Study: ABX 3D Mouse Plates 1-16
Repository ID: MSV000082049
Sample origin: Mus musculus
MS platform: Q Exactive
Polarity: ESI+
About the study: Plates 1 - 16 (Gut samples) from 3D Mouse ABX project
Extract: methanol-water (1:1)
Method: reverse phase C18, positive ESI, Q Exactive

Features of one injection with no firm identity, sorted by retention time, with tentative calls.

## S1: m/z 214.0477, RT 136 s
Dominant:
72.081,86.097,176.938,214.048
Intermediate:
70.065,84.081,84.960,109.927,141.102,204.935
Ion formula probably C10H9NNaO3+. The call may need more than this one scan. Much of the strong signal is not assigned to this ion.

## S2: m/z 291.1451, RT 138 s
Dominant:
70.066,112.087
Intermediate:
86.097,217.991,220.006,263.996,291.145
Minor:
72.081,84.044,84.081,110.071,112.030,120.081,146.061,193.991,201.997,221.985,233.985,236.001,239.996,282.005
By mass alone: 112.087 C5H10N3+, 86.097 C5H12N+, 70.066 C4H8N+. Possible markers: 70.066 (proline immonium). Tentative formulas, best first: C14H19N4O3+ (score 0.28, explains 54%).

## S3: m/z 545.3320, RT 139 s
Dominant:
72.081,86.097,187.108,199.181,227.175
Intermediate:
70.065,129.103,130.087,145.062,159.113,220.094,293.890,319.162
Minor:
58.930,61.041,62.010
Ion formula probably C24H45N6O8+. (p = 0.69).
Peak formulas, by exact mass: 319.162: C12H23N4O6+; 227.175: C12H23N2O2+; 220.094: C7H14N3O5+; 199.181: C11H23N2O+; 187.108: C8H15N2O3+; 159.113: C7H15N2O2+; 145.062: C5H9N2O3+; 130.087: C6H12NO2+; 129.103: C6H13N2O+; 86.097: C5H12N+; 72.081: C4H10N+; 70.065: C4H8N+

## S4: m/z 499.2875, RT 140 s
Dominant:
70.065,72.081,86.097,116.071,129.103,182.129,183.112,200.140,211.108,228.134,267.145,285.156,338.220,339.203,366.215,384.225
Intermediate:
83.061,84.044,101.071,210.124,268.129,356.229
C22H39N6O7+; most likely C22H38N6O7 as [M+H]+. No structure assigned. Class: Polypeptides. (p = 0.84).
Peak formulas, by exact mass: 384.225: C17H30N5O5+; 366.215: C17H28N5O4+; 356.229: C16H30N5O4+; 339.203: C16H27N4O4+; 338.220: C16H28N5O3+; 285.156: C12H21N4O4+; 268.129: C12H18N3O4+; 228.134: C10H18N3O3+; 211.108: C10H15N2O3+; 210.124: C10H16N3O2+; 200.140: C9H18N3O2+; 183.112: C9H15N2O2+; 182.129: C9H16N3O+; 129.103: C6H13N2O+; 116.071: C5H10NO2+; 101.071: C4H9N2O+; 86.097: C5H12N+; 84.044: C4H6NO+; 83.061: C4H7N2+; 72.081: C4H10N+; 70.065: C4H8N+
Structure candidates for C22H38N6O7 [M+H]+, most likely first: CC(C)C(NC(=O)C(N)CCC(N)=O)C(=O)NCC(=O)NC(C(=O)N1CCCC1C(=O)O)C(C)C (in silico): 0.12; something else: 0.88

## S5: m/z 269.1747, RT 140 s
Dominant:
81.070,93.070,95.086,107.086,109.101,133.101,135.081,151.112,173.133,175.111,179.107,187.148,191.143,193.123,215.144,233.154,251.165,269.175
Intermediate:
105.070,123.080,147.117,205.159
Neutral losses: H2O to 251.165, 2 H2O to 233.154, 3 H2O to 215.144, CH2O2 + H2O to 205.159. By mass alone: 151.112 C10H15O+, 147.117 C11H15+, 135.081 C9H11O+, 133.101 C10H13+, 123.080 C8H11O+, 109.101 C8H13+, 107.086 C8H11+, 105.070 C8H9+, 95.086 C7H11+, 93.070 C7H9+, 81.070 C6H9+.

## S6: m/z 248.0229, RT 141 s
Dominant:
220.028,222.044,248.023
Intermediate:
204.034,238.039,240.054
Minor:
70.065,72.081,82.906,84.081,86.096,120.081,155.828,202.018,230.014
Probably not a sample metabolite as such: calcium adduct ion, CaC10H10NO4+. (p = 0.82)

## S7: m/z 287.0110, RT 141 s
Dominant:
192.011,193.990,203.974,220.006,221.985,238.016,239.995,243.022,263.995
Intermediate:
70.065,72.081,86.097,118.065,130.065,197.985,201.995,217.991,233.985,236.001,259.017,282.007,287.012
Probably not a sample metabolite as such: iron adduct ion, FeC12H11N2O3+. (p = 0.81)

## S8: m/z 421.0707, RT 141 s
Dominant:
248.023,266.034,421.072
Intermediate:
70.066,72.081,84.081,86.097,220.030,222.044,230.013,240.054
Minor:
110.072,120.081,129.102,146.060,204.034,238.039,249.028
By mass alone: 86.097 C5H12N+, 84.081 C5H10N+, 72.081 C4H10N+, 70.066 C4H8N+. Possible markers: 86.097 (leucine or isoleucine immonium). Tentative formulas, best first: C18H17N2O8S+ (score 0.23, explains 93%).

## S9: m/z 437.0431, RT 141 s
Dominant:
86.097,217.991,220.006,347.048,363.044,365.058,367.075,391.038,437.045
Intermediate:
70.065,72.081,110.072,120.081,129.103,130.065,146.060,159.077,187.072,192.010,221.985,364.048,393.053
Neutral losses: CO2 to 393.053, CH2O2 to 391.038, C2H2O3 to 363.044. By mass alone: 159.077 C6H11N2O3+, 130.065 C9H8N+, 129.103 C6H13N2O+, 120.081 C8H10N+, 110.072 C5H8N3+, 86.097 C5H12N+, 72.081 C4H10N+, 70.065 C4H8N+. Possible markers: 110.072 (histidine immonium), 86.097 (leucine or isoleucine immonium).

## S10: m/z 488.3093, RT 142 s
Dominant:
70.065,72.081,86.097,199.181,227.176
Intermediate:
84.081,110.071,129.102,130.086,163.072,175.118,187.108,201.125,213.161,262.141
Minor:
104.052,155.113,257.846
By mass alone: 129.102 C6H13N2O+, 110.071 C5H8N3+, 86.097 C5H12N+, 84.081 C5H10N+, 72.081 C4H10N+, 70.065 C4H8N+. Possible markers: 86.097 (leucine or isoleucine immonium), 70.065 (proline immonium).

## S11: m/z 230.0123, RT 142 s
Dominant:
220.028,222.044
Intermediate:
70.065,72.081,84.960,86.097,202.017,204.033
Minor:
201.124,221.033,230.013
Neutral losses: CO to 202.017.

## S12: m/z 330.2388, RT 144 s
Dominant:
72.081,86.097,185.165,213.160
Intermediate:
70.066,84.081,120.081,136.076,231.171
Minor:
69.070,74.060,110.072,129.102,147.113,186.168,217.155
C16H32N3O4+; most likely C16H31N3O4 as [M+H]+. No structure assigned. Class: Polypeptides. (p = 1.00).
Peak formulas, by exact mass: 231.171: C11H23N2O3+; 213.160: C11H21N2O2+; 185.165: C10H21N2O+; 136.076: C8H10NO+; 120.081: C8H10N+; 86.097: C5H12N+; 84.081: C5H10N+; 72.081: C4H10N+; 70.066: C4H8N+
Structure candidates for C16H31N3O4 [M+H]+, most likely first: Leu-Val-Val, CC(C)CC(N)C(=O)NC(C(=O)NC(C(=O)O)C(C)C)C(C)C: 0.11; Ile-Val-Val, CCC(C)C(N)C(=O)NC(C(=O)NC(C(=O)O)C(C)C)C(C)C: 0.05; Val-Ile-Val, CCC(C)C(NC(=O)C(N)C(C)C)C(=O)NC(C(=O)O)C(C)C: 0.05; Val-Leu-Val, CC(C)CC(NC(=O)C(N)C(C)C)C(=O)NC(C(=O)O)C(C)C: 0.03; something else: 0.76

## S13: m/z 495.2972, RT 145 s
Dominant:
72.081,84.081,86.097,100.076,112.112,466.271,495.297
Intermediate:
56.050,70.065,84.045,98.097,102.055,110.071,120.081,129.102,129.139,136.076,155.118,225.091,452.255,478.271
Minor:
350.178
C28H39N4O4+; most likely C28H38N4O4 as [M+H]+. No structure assigned. (p = 0.83).
Peak formulas, by exact mass: 495.297: C28H39N4O4+ (precursor); 478.271: C28H36N3O4+; 466.271: C27H36N3O4+; 452.255: C26H34N3O4+; 225.091: C15H13O2+; 155.118: C8H15N2O+; 136.076: C8H10NO+; 129.139: C7H17N2+; 129.102: C6H13N2O+; 120.081: C8H10N+; 112.112: C7H14N+; 110.071: C5H8N3+; 102.055: C4H8NO2+; 100.076: C5H10NO+; 98.097: C6H12N+; 86.097: C5H12N+; 84.081: C5H10N+; 84.045: C4H6NO+; 72.081: C4H10N+; 70.065: C4H8N+; 56.050: C3H6N+
Structure candidates for C28H38N4O4 [M+H]+, most likely first: O=C1CC2NCCCNCCCCN(CCCN1)C(=O)CCc1ccc(O)c(c1)Oc1ccc2cc1 (in silico): 0.17; something else: 0.83

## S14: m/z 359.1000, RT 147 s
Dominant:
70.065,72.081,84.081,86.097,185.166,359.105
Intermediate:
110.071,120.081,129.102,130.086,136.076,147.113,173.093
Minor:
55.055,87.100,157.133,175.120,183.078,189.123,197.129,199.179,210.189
Ion formula probably C19H16N2NaO4+. Another ion of the same compound would help confirm this.

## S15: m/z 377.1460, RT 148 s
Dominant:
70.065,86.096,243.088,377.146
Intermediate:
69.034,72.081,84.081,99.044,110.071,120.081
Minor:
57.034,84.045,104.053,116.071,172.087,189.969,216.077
[M+H]+ of C17H20N4O6, probably Riboflavin, Cc1cc2nc3c(=O)[nH]c(=O)nc-3n(CC(O)C(O)C(O)CO)c2cc1C. Class: Pteridines and derivatives. (p = 0.86).
Peak formulas, by exact mass: 377.146: C17H21N4O6+ (precursor); 216.077: C11H10N3O2+; 172.087: C10H10N3+; 120.081: C8H10N+; 110.071: C5H8N3+; 99.044: C5H7O2+; 86.096: C5H12N+; 84.081: C5H10N+; 72.081: C4H10N+; 70.065: C4H8N+; 69.034: C4H5O+; 57.034: C3H5O+
Structure candidates for C17H20N4O6 [M+H]+, most likely first: Riboflavin, Cc1cc2nc3c(=O)[nH]c(=O)nc-3n(CC(O)C(O)C(O)CO)c2cc1C: 0.86; something else: 0.14

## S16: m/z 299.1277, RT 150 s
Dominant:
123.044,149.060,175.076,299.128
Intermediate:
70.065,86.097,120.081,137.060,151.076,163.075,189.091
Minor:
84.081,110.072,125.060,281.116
By mass alone: 123.044 C7H7O2+, 120.081 C8H10N+, 86.097 C5H12N+, 70.065 C4H8N+.

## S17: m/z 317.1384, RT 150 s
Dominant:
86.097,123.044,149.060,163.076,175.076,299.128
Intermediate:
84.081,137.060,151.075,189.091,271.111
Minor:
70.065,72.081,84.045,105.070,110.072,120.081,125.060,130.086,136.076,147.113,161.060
Neutral losses: H2O to 299.128. By mass alone: 123.044 C7H7O2+, 86.097 C5H12N+, 84.081 C5H10N+. Possible markers: 86.097 (leucine or isoleucine immonium).

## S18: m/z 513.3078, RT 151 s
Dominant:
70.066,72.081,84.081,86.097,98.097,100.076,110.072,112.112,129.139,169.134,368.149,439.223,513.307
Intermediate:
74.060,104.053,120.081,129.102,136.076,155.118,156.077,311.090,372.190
By mass alone: 169.134 C9H17N2O+, 156.077 C6H10N3O2+, 129.139 C7H17N2+, 120.081 C8H10N+, 112.112 C7H14N+, 110.072 C5H8N3+, 100.076 C5H10NO+, 98.097 C6H12N+, 86.097 C5H12N+, 84.081 C5H10N+, 74.060 C3H8NO+, 72.081 C4H10N+, 70.066 C4H8N+. Possible markers: 110.072 (histidine immonium), 86.097 (leucine or isoleucine immonium), 84.081 (lysine or pipecolate immonium).

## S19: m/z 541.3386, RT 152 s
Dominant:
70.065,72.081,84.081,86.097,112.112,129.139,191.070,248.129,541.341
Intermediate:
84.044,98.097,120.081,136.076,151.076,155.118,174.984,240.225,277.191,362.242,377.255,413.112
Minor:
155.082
C30H45N4O5+; most likely C30H44N4O5 as [M+H]+. No structure assigned. (p = 0.85).
Peak formulas, by exact mass: 541.341: C30H45N4O5+ (precursor); 377.255: C20H33N4O3+; 277.191: C16H25N2O2+; 248.129: C14H18NO3+; 191.070: C11H11O3+; 155.118: C8H15N2O+; 155.082: C7H11N2O2+; 151.076: C9H11O2+; 136.076: C8H10NO+; 129.139: C7H17N2+; 120.081: C8H10N+; 112.112: C7H14N+; 98.097: C6H12N+; 86.097: C5H12N+; 84.081: C5H10N+; 84.044: C4H6NO+; 72.081: C4H10N+; 70.065: C4H8N+
Structure candidates for C30H44N4O5 [M+H]+, most likely first: COc1ccc(C=CC(=O)NCCCNCCCCNCCCNC(=O)CCc2ccc(O)cc2)cc1OC (in silico): 0.06; COc1ccc(C=CC(=O)NCCCNCCCCN(CCCN)C(=O)CCc2ccc(O)cc2)cc1OC (in silico): 0.04; something else: 0.90

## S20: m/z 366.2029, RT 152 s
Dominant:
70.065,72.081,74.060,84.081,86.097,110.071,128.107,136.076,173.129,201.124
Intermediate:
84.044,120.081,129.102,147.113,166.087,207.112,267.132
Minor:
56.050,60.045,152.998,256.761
Tentatively Ser-Ile-Phe, CCC(C)C(NC(=O)C(N)CO)C(=O)NC(Cc1ccccc1)C(=O)O or a related isomer (C18H27N3O5, [M+H]+). Class: Polypeptides. (p = 0.51).
Peak formulas, by exact mass: 207.112: C11H15N2O2+; 201.124: C9H17N2O3+; 173.129: C8H17N2O2+; 166.087: C9H12NO2+; 147.113: C6H15N2O2+; 136.076: C8H10NO+; 129.102: C6H13N2O+; 128.107: C7H14NO+; 120.081: C8H10N+; 110.071: C5H8N3+; 86.097: C5H12N+; 84.081: C5H10N+; 84.044: C4H6NO+; 74.060: C3H8NO+; 72.081: C4H10N+; 70.065: C4H8N+; 60.045: C2H6NO+; 56.050: C3H6N+

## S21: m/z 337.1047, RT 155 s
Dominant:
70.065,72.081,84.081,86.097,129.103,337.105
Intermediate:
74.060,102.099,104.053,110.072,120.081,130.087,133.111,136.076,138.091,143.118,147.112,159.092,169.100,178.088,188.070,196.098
By mass alone: 159.092 C10H11N2+, 147.112 C6H15N2O2+, 136.076 C8H10NO+, 130.087 C6H12NO2+, 129.103 C6H13N2O+, 120.081 C8H10N+, 110.072 C5H8N3+, 86.097 C5H12N+, 84.081 C5H10N+, 74.060 C3H8NO+, 72.081 C4H10N+, 70.065 C4H8N+. Possible markers: 86.097 (leucine or isoleucine immonium), 84.081 (lysine or pipecolate immonium), 70.065 (proline immonium).

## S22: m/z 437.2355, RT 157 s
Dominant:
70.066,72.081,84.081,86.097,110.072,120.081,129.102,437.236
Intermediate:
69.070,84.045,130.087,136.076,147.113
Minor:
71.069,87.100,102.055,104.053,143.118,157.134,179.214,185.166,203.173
By mass alone: 147.113 C6H15N2O2+, 136.076 C8H10NO+, 130.087 C6H12NO2+, 129.102 C6H13N2O+, 120.081 C8H10N+, 110.072 C5H8N3+, 86.097 C5H12N+, 84.081 C5H10N+, 84.045 C4H6NO+, 72.081 C4H10N+, 70.066 C4H8N+, 69.070 C5H9+. Possible markers: 120.081 (phenylalanine immonium), 110.072 (histidine immonium), 86.097 (leucine or isoleucine immonium). Tentative formulas, best first: C16H33N6O8+ (score 0.14, explains 86%).
